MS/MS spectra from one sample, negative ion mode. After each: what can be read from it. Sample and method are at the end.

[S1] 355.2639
strong (>30%): 311.2741 [C23H35-] 355.2639 [C24H35O2- (precursor)]
medium (5-30%): 59.0138 [C2H3O2-] 68.9603 69.0318 257.2271 [C19H29-] 277.2179 [C18H29O2-]
Identity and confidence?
Tentatively the lipid FA 24:6 (C24H36O2, [M-H]-). (p = 0.61). CE 27.5.

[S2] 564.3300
strong (>30%): 101.0244 [C4H5O3-] 283.2648 [C18H35O2-]
What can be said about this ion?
Tentatively the lipid PE 22:1;O (C27H52NO9P, [M-H]-). (p = 0.83). CE 27.5.

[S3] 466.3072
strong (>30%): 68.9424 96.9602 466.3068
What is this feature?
[M-H]- of C27H46O4S; best candidate, uncertain: cholesterol sulfate, CC(C)CCCC(C)C1CCC2C3CC=C4CC(OS(=O)(=O)O)CCC4(C)C3CCC12C. Likely class: Steroids and steroid derivatives. What was isolated is the M+1 isotope of that ion. (p = 0.52). CE 27.5.

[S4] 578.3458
strong (>30%): 115.0400 [C5H7O3-] 283.2641 [C18H35O2-]
medium (5-30%): 59.0137 [C2H3O2-] 69.0241
Annotation?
Tentatively the lipid PE 23:1;O (C28H54NO9P, [M-H]-). (p = 0.52). CE 27.5.

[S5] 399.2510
strong (>30%): 331.2639 [C22H35O2-]
medium (5-30%): 68.9611 399.2509 [C23H36NaO4- (precursor)]
Best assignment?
Tentatively the lipid FA 22:4 (C22H36O2, [M-H+HCOONa]-). Another ion of the same compound would help confirm this. (p = 0.67). CE 27.5.

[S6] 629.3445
strong (>30%): 68.9595 112.9856 [C2F3O2-]
Best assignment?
C29H52F3N2O7S-; most likely C27H52N2O5S as [M+CF3COO]-. No structure assigned. Another ion of the same compound would help confirm this. (p = 0.80). CE 27.5.

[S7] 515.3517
strong (>30%): 128.0718 [C6H10NO2-] 130.0332 [C5H8NOS-] 146.0823 [C6H12NO3-] 255.2328 [C16H31O2-] 277.1226
medium (5-30%): 70.0296 [C3H4NO-] 217.1193 [C9H17N2O4-] 259.1118
Identity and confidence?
C27H51N2O5S-; most likely C27H52N2O5S as [M-H]-. No structure assigned. (p = 0.85). CE 27.5.
Possible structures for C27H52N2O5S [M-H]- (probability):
CCCCCCCCCCCCCCCC(=O)SCCNC(=O)CCNC(=O)C(O)C(C)(C)CO (in silico), p=0.15
CCCCCCCCCCCCCCCC(=O)OC(C(=O)NCCC(=O)NCCS)C(C)(C)CO (in silico), p=0.06
other, p=0.79

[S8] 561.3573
strong (>30%): 146.0822 [C6H12NO3-] 277.1227
Annotation?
C28H53N2O7S-; most likely C27H52N2O5S as [M+HCOO]-. No structure assigned. Another ion of the same compound would help confirm this. (p = 0.80). CE 27.5.

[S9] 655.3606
strong (>30%): 112.9856 [C2F3O2-]
medium (5-30%): 68.9957 [CF3-]
Which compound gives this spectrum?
C31H54F3N2O7S-; most likely C29H54N2O5S as [M+CF3COO]-. No structure assigned. Another ion of the same compound would help confirm this. (p = 0.89). CE 27.5.

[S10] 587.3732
strong (>30%): 68.9444 146.0821 [C6H12NO3-] 277.1225
Best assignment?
C30H55N2O7S-; most likely C29H54N2O5S as [M+HCOO]-. No structure assigned. Another ion of the same compound would help confirm this. (p = 0.89). CE 27.5.

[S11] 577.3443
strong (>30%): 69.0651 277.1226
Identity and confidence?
C29H54ClN2O5S-; most likely C29H54N2O5S as [M+Cl]-. No structure assigned. Another ion of the same compound would help confirm this. (p = 0.88). CE 27.5.

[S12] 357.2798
strong (>30%): 357.2797 [C24H37O2- (precursor)]
medium (5-30%): 98.3358 313.2896 [C23H37-]
Best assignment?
C24H37O2-; most likely C24H38O2 as [M-H]-. No structure assigned. A better scan would help confirm this. (p = 0.84). CE 27.5.

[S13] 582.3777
strong (>30%): 297.2800 [C19H37O2-] 522.3563 [C26H53NO7P-]
What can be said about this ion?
Likely the lipid LPC 19:0 (C27H56NO7P, [M+HCOO]-). (p = 0.73). CE 27.5.

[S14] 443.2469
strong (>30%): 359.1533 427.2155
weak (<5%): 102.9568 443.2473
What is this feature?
Formula candidates: C23H39O6S- 0.88; C26H36ClN2O2- 0.12. Top candidate: [M-H]- of C23H40O6S. If C23H39O6S-: fragment formulas: 427.2155 C22H35O6S-, 359.1533 C17H27O6S-. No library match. CE 27.5.

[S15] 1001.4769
strong (>30%): 98.3348 283.2433 [C21H31-] 327.2324 [C22H31O2-]
Which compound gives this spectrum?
Ion formula probably C47H80NaO17P2-. Another ion of the same compound would help confirm this. (p = 0.73). CE 27.5.

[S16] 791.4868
strong (>30%): 98.3362 253.2174 [C16H29O2-]
Which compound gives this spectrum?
Ion formula probably C44H72O10P-. CE 27.5.
